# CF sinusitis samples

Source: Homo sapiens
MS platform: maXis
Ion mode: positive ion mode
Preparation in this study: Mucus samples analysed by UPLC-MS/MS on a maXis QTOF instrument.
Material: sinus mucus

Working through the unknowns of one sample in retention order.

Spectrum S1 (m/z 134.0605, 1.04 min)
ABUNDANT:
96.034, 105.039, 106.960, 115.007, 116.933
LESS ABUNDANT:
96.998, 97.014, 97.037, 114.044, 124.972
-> Best ion formula, uncertain: C8H8NO+. This ion alone may not settle the call. Some main peaks are unassigned, so the spectrum may be mixed.

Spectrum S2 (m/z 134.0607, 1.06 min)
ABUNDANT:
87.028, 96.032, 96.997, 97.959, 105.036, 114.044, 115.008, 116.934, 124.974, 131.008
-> Best ion formula, uncertain: C8H8NO+. This ion alone may not settle the call. Some main peaks are unassigned, so the spectrum may be mixed.

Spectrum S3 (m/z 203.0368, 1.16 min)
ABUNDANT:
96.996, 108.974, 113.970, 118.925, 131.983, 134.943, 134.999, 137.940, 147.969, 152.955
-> Reads as inorganic or metal-containing ion. Estimated probability 0.65.

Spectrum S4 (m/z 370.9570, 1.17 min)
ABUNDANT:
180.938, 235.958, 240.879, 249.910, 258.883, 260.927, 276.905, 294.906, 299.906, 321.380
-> Reads as inorganic or metal-containing ion. Estimated probability 0.65.

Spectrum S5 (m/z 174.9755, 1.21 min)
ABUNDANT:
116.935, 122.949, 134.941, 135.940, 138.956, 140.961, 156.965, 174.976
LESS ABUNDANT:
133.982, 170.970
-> Reads as inorganic or metal-containing ion. Estimated probability 0.65.

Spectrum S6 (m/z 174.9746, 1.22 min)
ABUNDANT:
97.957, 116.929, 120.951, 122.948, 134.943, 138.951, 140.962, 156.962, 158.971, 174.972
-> Reads as inorganic or metal-containing ion. Estimated probability 0.80.

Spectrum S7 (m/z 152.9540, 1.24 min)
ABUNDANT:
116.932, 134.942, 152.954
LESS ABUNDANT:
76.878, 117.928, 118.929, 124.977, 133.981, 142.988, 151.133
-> Reads as inorganic or metal-containing ion. Estimated probability 0.65.

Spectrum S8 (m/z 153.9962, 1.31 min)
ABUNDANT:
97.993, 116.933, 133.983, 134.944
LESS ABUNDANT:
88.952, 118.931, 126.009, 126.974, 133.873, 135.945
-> Reads as inorganic or metal-containing ion. Estimated probability 0.65.

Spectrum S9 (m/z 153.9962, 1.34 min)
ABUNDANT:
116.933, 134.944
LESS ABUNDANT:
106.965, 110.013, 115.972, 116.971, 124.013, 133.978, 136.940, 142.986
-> Reads as inorganic or metal-containing ion. Estimated probability 0.65.

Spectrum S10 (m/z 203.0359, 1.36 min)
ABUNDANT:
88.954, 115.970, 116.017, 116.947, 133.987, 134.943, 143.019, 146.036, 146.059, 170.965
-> No annotation.

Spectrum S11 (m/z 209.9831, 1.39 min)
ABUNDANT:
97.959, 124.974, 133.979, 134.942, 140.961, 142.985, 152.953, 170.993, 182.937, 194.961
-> Reads as inorganic or metal-containing ion. Estimated probability 0.65.

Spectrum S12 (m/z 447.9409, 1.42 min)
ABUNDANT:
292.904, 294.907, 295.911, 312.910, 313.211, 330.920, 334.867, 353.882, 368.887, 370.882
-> Reads as inorganic or metal-containing ion. Estimated probability 0.65.

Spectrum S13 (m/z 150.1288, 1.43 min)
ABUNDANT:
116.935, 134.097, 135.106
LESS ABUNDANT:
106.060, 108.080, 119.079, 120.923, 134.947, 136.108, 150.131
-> Mass differences fit C3H6 to 108.080. Best ion formula, uncertain: C10H16N+. Some main peaks are unassigned, so the spectrum may be mixed.

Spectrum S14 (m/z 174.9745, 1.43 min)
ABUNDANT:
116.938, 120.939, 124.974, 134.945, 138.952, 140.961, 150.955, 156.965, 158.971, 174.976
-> Reads as inorganic or metal-containing ion. Estimated probability 0.65.

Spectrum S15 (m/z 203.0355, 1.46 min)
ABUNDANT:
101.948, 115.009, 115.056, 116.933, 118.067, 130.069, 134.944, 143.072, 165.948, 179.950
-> Not annotated.
